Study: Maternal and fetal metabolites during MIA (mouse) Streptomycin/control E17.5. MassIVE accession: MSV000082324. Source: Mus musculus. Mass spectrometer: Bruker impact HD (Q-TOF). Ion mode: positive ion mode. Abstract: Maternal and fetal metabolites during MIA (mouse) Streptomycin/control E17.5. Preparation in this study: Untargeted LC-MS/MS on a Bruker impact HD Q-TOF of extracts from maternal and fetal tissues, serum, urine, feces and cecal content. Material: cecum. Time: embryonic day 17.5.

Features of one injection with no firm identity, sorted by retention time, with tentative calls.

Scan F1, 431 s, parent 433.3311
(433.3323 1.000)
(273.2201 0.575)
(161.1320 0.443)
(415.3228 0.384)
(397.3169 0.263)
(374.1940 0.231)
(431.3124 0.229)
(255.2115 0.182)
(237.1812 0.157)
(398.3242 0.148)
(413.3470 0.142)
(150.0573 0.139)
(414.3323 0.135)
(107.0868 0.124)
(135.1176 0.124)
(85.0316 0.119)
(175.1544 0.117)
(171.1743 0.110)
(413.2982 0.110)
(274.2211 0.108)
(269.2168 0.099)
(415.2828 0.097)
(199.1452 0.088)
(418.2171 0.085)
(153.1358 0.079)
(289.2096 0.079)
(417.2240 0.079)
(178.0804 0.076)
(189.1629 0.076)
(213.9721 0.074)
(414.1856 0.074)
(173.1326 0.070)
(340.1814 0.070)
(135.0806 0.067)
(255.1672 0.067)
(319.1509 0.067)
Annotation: Ion formula C27H45O4+; adduct and structure open.

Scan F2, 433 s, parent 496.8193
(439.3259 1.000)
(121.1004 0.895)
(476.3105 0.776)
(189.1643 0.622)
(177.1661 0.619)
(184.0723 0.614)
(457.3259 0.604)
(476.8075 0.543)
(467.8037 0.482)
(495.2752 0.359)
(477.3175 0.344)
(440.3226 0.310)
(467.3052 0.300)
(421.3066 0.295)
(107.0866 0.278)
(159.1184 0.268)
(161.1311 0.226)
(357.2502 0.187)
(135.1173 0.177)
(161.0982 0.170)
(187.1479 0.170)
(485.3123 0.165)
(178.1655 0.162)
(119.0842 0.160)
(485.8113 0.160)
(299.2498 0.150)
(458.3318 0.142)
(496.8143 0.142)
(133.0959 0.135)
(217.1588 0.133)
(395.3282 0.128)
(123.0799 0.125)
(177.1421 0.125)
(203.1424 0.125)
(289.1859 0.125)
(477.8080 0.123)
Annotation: By mass alone: 135.1173 C10H15+, 133.0959 C5H13N2O2+, 107.0866 C8H11+.

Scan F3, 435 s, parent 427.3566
(427.3560 1.000) C29H47O2+ (precursor)
(425.3436 0.595)
(205.1601 0.574) C14H21O+
(409.3447 0.521) C29H45O+ loss of H2O
(207.1745 0.382) C14H23O+
(193.1572 0.354) C13H21O+
(177.1624 0.303) C13H21+
(233.1893 0.264) C16H25O+
(189.1639 0.261) C14H21+
(219.1739 0.257) C15H23O+
(133.1020 0.224) C10H13+
(159.1169 0.175) C12H15+
(201.1639 0.173) C15H21+
(175.1464 0.167)
(221.1870 0.166)
(161.1325 0.165) C12H17+
(203.1793 0.151) C15H23+
(145.1003 0.124) C11H13+
(410.3528 0.113)
(149.1331 0.105) C11H17+
(119.0855 0.100) C9H11+
(147.1187 0.095)
(191.1755 0.095)
(206.1643 0.094)
(247.2039 0.087) C17H27O+
(173.1342 0.087)
(135.1134 0.081)
(121.1003 0.079) C9H13+
(109.1024 0.077) C8H13+
(163.1506 0.075)
(179.1433 0.070) C12H19O+
(301.2528 0.070) C21H33O+
(221.1537 0.067) C14H21O2+
(97.0662 0.064)
(407.3265 0.063)
(115.0358 0.062)
Annotation: Ion C29H47O2+, likely [M+H]+ of C29H46O2; structure open. Likely class: Prenol lipids.

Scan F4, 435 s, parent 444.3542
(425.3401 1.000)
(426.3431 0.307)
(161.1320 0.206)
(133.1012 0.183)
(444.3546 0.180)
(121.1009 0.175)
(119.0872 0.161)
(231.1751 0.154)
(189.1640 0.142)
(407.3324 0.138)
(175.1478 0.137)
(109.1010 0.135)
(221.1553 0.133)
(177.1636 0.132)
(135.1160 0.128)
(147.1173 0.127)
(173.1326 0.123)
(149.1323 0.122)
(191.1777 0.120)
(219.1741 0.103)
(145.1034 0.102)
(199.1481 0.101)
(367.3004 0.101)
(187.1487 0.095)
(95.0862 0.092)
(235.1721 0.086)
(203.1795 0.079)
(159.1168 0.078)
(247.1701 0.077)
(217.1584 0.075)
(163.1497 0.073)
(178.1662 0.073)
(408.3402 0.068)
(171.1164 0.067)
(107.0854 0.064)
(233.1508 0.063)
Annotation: Tentative composition C29H47O3+. What was isolated is the M+1 isotope of that ion.

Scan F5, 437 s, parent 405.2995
(405.2979 1.000) C25H41O4+ (precursor)
(309.2549 0.833)
(355.2648 0.739) C24H35O2+ loss of CH6O2
(373.2723 0.551) C24H37O3+ loss of CH4O
(145.1001 0.404) C11H13+
(337.2517 0.265) C24H33O+ loss of CH8O3
(369.2750 0.229)
(215.1798 0.222) C16H23+
(159.1175 0.168) C12H15+
(189.1648 0.166) C14H21+
(356.2618 0.157)
(245.1547 0.147) C16H21O2+
(327.2625 0.145)
(387.2926 0.145) C25H39O3+ loss of H2O
(149.1344 0.141)
(81.0678 0.132)
(177.1647 0.125) C13H21+
(310.2609 0.125)
(161.1334 0.109) C12H17+
(213.1635 0.106) C16H21+
(199.1503 0.102)
(133.1006 0.098) C10H13+
(175.1493 0.098) C13H19+
(338.2601 0.097)
(403.2093 0.097)
(355.2101 0.091)
(143.0839 0.089)
(187.1458 0.084)
(151.0814 0.082)
(359.1538 0.081)
(381.2592 0.081)
(109.0958 0.075)
(185.1238 0.075)
(313.1957 0.075)
(311.2675 0.073)
(324.2089 0.073)
Annotation: Ion formula C25H41O4+; adduct and structure open. Likely class: Steroids and steroid derivatives.

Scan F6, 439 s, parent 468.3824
(427.3581 1.000) C29H47O2+ loss of C2H3N
(189.1654 0.405) C14H21+
(205.1602 0.403) C14H21O+
(428.3586 0.356)
(427.2809 0.293)
(465.3330 0.266)
(409.3432 0.239)
(466.3410 0.191)
(233.1898 0.186) C16H25O+
(133.1012 0.172) C10H13+
(215.1768 0.169)
(119.0846 0.159) C9H11+
(201.1631 0.159) C15H21+
(193.1597 0.146) C13H21O+
(425.3411 0.140) C29H45O2+ loss of C2H5N
(207.1718 0.139)
(177.1613 0.126)
(159.1186 0.117)
(97.0655 0.109) C6H9O+
(221.1884 0.105) C15H25O+
(410.3492 0.105)
(175.1487 0.101) C13H19+
(187.1473 0.099) C14H19+
(219.1699 0.099)
(199.1481 0.094) C15H19+
(206.1626 0.092)
(147.1187 0.087)
(121.0999 0.086) C9H13+
(468.3776 0.085)
(148.1214 0.078)
(213.1676 0.078)
(177.1242 0.074)
(190.1658 0.074)
(429.3633 0.074)
(411.3517 0.070)
(313.2740 0.069)
Annotation: Tentative composition C31H50NO2+. This ion alone may not settle the call.

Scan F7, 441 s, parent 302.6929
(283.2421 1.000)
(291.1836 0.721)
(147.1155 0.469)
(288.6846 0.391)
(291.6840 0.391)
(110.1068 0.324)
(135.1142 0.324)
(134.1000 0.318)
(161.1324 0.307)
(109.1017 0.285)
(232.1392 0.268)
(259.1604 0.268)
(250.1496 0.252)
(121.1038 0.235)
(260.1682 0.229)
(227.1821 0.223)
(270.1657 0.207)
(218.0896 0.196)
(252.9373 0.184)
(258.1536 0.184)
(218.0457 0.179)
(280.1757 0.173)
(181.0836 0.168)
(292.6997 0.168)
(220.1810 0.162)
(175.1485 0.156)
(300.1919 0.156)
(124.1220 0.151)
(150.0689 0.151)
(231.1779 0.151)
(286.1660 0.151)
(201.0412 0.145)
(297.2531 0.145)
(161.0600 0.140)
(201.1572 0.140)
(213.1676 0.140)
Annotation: Unknown.

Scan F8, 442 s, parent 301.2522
(301.2508 1.000) C21H33O+ (precursor)
(283.2413 0.810) C21H31+ loss of H2O
(263.2380 0.577) C18H31O+ loss of C3H2
(281.2466 0.398)
(121.1008 0.355) C9H13+
(107.0864 0.346) C8H11+
(179.1456 0.317)
(97.0988 0.314)
(95.0850 0.310) C7H11+
(245.2276 0.299) C18H29+ loss of C3H4O
(264.2404 0.299)
(111.1152 0.290)
(282.2532 0.274)
(83.0863 0.265) C6H11+
(175.1509 0.242)
(135.1196 0.224)
(193.1579 0.224) C13H21O+
(201.1641 0.195) C15H21+
(163.1478 0.192) C12H19+
(148.1200 0.181)
(81.0706 0.174) C6H9+
(123.1187 0.174)
(105.0703 0.172) C8H9+
(288.6850 0.154)
(189.1680 0.152)
(161.1311 0.147)
(147.1163 0.143) C11H15+
(257.2209 0.140)
(165.1287 0.127) C11H17O+
(181.1535 0.127)
(149.1341 0.122)
(97.0654 0.118) C6H9O+
(139.1464 0.118)
(291.6893 0.118)
(125.1315 0.113) C9H17+
(157.1246 0.113)
Annotation: Ion C21H33O+, likely [M+H]+ of C21H32O; structure open.

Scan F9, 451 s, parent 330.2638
(312.2539 1.000) C18H34NO3+ loss of H2O
(76.0396 0.636) C2H6NO2+
(330.2626 0.423) C18H36NO4+ (precursor)
(237.2222 0.145) C16H29O+ loss of C2H7NO3
(313.2555 0.145)
(163.1481 0.115) C12H19+
(107.0855 0.084) C8H11+
(149.0640 0.084)
(293.2451 0.068)
(279.2291 0.064)
(97.1025 0.063) C7H13+
(79.0538 0.059) C6H7+
(310.3022 0.058)
(116.0757 0.055)
(95.0873 0.054)
(303.1873 0.051)
(135.1182 0.050) C10H15+
(81.0702 0.049) C6H9+
(139.1137 0.048)
(287.1385 0.048)
(297.1916 0.046)
(311.2564 0.043)
(238.2230 0.040)
(235.1517 0.039)
(285.0685 0.039)
(289.1683 0.039)
(99.0807 0.037)
(264.1585 0.036)
(282.1127 0.036)
(154.9418 0.035)
(193.0012 0.035)
(210.9939 0.035)
(192.1190 0.034)
(202.0632 0.034)
(298.1592 0.034)
(327.9750 0.034)
Annotation: Tentatively 3-hydroxyhexadecanoyl glycine, CCCCCCCCCCCCCC(O)CC(=O)NCC(=O)O or a related isomer (C18H35NO4, [M+H]+).
Chance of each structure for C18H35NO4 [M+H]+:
  3-hydroxyhexadecanoyl glycine, CCCCCCCCCCCCCC(O)CC(=O)NCC(=O)O (20%)
  something else (80%)

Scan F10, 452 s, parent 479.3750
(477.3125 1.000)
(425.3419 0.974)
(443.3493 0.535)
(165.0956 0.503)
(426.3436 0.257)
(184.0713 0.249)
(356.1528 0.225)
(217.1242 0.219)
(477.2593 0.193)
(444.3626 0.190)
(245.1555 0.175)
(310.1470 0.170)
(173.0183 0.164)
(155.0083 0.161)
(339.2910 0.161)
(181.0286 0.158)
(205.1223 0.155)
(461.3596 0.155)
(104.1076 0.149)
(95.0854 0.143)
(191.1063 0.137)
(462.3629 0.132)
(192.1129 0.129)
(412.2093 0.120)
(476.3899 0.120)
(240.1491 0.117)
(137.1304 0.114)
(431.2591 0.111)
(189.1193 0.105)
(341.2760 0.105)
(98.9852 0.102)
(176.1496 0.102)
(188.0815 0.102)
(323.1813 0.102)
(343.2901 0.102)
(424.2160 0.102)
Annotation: Tentative composition C29H51O5+.

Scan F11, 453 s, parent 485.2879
(313.2734 1.000) C19H37O3+
(314.2775 0.276)
(155.0070 0.101)
(449.2634 0.094) C22H42O7P+ loss of 2 H2O
(482.3650 0.086)
(247.0579 0.072) C6H16O8P+
(95.0852 0.067) C7H11+
(173.0218 0.065) C3H10O6P+
(483.3643 0.063)
(467.2547 0.059)
(483.3127 0.049)
(257.2458 0.043) C16H33O2+
(137.1296 0.042)
(157.0986 0.042)
(259.1585 0.041)
(442.7319 0.041)
(159.1137 0.040)
(438.2599 0.040)
(104.1089 0.038)
(266.1463 0.038)
(105.1053 0.037)
(125.0547 0.037)
(364.9697 0.037)
(221.2284 0.034)
(463.8990 0.034)
(412.0990 0.033)
(317.1260 0.030)
(250.9785 0.029)
(328.1197 0.029)
(450.2786 0.027)
(170.1022 0.026)
(180.0110 0.026)
(137.9236 0.025)
(140.0128 0.025)
(246.9309 0.025)
(467.3438 0.025)
Annotation: Likely the lipid LPG 16:0 (C22H45O9P, [M+H]+). A better scan would help confirm this.

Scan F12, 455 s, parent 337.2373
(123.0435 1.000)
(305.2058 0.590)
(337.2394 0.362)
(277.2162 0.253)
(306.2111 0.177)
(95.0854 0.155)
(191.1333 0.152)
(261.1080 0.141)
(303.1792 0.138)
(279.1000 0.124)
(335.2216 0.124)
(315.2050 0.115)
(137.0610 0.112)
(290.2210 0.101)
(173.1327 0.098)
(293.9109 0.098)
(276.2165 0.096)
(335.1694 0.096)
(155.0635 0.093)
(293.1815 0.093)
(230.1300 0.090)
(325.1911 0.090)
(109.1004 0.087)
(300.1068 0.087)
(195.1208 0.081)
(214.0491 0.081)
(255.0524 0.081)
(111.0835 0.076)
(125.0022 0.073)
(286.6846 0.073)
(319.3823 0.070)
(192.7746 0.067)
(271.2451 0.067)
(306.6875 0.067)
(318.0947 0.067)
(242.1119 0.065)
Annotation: Ion C20H33O4+, likely [M+H]+ of C20H32O4; structure open.

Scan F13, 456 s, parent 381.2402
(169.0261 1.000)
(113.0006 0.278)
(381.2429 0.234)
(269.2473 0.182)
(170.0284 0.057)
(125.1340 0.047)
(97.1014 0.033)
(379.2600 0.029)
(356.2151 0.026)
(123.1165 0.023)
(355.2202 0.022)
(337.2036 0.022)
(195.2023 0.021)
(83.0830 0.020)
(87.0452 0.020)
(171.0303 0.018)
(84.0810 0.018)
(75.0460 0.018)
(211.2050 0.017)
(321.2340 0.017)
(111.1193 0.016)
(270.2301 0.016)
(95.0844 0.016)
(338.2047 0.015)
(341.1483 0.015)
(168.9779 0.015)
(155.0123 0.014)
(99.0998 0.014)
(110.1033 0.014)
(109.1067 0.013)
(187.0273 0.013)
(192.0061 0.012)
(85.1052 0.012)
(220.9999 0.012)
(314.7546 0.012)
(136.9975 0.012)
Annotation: Ranked ion formulas (unconfirmed): C18H38O6P+ 0.87; C23H34NaO3+ 0.11. If right, neutral C18H37O6P, [M+H]+. If C18H38O6P+: main product ions: 269.2473 C17H33O2+, 169.0261 C4H10O5P+, 113.0006 CH6O4P+.

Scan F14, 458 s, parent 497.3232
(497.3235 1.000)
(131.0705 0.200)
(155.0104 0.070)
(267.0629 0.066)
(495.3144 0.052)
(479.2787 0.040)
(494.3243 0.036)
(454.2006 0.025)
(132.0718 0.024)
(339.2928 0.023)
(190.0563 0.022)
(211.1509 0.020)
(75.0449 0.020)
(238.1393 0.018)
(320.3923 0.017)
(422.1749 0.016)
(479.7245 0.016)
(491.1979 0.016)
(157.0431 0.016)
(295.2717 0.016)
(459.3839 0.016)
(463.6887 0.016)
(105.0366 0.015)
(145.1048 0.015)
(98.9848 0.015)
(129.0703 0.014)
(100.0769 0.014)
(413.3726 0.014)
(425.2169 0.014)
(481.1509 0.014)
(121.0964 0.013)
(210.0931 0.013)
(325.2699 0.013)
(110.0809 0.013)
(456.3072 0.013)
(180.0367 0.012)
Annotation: By mass alone: 129.0703 C10H9+, 121.0964 C4H13N2O2+, 100.0769 C5H10NO+, 75.0449 C3H7O2+.

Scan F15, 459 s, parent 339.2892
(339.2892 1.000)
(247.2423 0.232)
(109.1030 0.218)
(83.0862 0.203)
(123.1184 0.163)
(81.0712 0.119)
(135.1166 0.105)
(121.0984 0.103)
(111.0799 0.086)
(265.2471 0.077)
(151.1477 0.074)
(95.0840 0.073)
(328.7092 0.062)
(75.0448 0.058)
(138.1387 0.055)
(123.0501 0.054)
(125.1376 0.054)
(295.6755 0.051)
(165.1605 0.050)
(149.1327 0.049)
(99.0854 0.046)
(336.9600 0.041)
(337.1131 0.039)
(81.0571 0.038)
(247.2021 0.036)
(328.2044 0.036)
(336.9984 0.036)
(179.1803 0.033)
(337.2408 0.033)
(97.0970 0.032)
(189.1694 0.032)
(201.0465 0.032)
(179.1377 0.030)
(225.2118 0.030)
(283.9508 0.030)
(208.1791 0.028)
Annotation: Ion formula C21H39O3+; adduct and structure open. Possibly formed in the source.

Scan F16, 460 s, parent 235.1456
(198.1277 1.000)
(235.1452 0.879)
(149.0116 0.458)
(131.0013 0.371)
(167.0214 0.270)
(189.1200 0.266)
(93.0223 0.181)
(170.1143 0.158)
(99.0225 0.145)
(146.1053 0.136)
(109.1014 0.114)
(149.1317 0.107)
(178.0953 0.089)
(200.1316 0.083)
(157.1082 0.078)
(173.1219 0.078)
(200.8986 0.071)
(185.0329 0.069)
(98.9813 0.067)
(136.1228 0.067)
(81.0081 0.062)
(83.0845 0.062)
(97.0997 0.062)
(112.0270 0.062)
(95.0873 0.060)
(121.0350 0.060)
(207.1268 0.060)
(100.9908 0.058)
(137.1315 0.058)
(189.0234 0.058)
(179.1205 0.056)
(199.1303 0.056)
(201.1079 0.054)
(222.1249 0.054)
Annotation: By mass alone: 109.1014 C8H13+, 83.0845 C6H11+.
